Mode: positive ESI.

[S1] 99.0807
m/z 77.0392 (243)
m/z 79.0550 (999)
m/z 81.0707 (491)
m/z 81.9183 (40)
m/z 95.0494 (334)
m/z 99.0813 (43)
C6H11O+; most likely C6H10O as [M+H]+. No structure assigned. Retention 1.3 min.

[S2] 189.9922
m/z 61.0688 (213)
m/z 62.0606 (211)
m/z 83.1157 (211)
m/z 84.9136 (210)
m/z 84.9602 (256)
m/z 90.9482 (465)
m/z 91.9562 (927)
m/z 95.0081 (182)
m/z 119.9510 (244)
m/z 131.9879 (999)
Likely inorganic or metal-containing ion. Retention 1.4 min.

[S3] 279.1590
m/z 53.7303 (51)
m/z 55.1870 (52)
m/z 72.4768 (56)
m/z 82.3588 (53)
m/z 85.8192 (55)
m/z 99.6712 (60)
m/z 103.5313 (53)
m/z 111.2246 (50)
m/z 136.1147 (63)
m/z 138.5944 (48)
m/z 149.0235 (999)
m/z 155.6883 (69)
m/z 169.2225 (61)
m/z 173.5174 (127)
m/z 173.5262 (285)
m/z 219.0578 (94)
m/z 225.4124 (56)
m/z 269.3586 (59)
C16H23O4+; most likely C16H22O4 as [M+H]+. No structure assigned. Likely class: Benzene and substituted derivatives. Retention 1.6 min.
Ranked candidates for C16H22O4 [M+H]+: 30% Dibutyl phthalate, CCCCOC(=O)c1ccccc1C(=O)OCCCC | 6% Diisobutyl phthalate, CC(C)COC(=O)c1ccccc1C(=O)OCC(C)C | 5% Octyl hydrogen phthalate, CCCCCCCCOC(=O)c1ccccc1C(=O)O | 59% none of these
Peaks: m/z 149.0235 C8H5O3+

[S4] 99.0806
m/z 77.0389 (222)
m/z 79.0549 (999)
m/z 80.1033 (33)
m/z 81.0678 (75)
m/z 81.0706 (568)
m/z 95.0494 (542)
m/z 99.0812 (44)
C6H11O+; most likely C6H10O as [M+H]+. No structure assigned. Retention 1.7 min.

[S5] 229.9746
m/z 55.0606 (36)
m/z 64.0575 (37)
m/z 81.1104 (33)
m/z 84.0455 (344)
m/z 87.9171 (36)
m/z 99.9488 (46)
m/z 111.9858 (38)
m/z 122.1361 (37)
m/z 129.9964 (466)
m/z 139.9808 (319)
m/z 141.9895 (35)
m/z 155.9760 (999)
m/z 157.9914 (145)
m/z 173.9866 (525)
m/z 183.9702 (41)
Likely inorganic or metal-containing ion. Retention 1.7 min.

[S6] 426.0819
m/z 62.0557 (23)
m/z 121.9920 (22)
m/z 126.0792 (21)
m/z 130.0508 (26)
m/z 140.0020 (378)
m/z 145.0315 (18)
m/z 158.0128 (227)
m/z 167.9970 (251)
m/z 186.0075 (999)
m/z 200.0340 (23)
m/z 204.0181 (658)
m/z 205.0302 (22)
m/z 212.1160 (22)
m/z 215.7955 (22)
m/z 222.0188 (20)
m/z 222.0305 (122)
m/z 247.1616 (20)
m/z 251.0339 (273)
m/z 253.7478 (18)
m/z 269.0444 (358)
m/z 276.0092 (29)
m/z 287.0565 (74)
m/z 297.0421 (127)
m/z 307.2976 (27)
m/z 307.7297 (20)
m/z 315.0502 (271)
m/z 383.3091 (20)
Likely metal adduct ion. Retention 1.8 min.

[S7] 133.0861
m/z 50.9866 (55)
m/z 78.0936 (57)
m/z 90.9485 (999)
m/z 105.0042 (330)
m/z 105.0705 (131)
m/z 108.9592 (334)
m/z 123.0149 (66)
C6H13O3+; most likely C6H12O3 as [M+H]+. No structure assigned. Some main peaks are unassigned, so the spectrum may be mixed. Retention 2.1 min.

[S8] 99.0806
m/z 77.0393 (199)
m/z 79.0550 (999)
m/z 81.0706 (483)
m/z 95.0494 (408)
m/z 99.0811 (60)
C6H11O+; most likely C6H10O as [M+H]+. No structure assigned. Retention 2.2 min.

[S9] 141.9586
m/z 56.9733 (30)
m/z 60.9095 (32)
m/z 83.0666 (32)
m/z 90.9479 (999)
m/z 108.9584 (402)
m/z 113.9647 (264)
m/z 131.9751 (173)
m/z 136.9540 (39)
Likely inorganic or metal-containing ion. Retention 2.2 min.

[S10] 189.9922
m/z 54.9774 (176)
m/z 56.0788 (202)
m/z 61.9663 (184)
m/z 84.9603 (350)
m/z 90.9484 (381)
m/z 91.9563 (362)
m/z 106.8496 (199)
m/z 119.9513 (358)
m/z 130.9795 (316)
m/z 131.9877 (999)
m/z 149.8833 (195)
Likely inorganic or metal-containing ion. Retention 3.1 min.

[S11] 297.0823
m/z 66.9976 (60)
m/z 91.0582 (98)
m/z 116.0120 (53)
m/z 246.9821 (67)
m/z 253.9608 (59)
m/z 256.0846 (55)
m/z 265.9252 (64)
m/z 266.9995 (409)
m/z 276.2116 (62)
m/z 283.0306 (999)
Reads as iron adduct ion (FeC10H25O4S+). Retention 3.1 min.

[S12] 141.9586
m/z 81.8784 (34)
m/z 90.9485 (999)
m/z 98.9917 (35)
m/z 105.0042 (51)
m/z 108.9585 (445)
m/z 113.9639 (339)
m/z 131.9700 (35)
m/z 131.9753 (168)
Likely inorganic or metal-containing ion. Retention 3.3 min.

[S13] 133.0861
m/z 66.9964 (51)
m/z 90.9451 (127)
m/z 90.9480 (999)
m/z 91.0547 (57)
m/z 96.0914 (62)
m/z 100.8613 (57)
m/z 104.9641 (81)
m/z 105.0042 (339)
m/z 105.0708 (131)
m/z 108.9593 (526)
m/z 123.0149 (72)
Tentative composition C6H13O3+. This scan alone may not settle the call. Some main peaks are unassigned, so the spectrum may be mixed. Retention 3.4 min.

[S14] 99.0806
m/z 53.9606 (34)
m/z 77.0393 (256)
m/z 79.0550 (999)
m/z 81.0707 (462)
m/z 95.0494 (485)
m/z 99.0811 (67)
C6H11O+; most likely C6H10O as [M+H]+. No structure assigned. Retention 3.4 min.

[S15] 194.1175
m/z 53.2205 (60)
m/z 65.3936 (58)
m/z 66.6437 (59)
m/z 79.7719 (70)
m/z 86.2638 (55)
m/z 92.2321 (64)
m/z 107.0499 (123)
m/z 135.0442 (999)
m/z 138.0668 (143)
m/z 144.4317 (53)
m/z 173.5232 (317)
The ion is C11H16NO2+. Retention 3.6 min.
Peaks: m/z 107.0499 C7H7O+ | m/z 135.0442 C8H7O2+

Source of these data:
Mass spectrometer: Thermo Fusion
Material: metabolite standards
Run type: standard
Study: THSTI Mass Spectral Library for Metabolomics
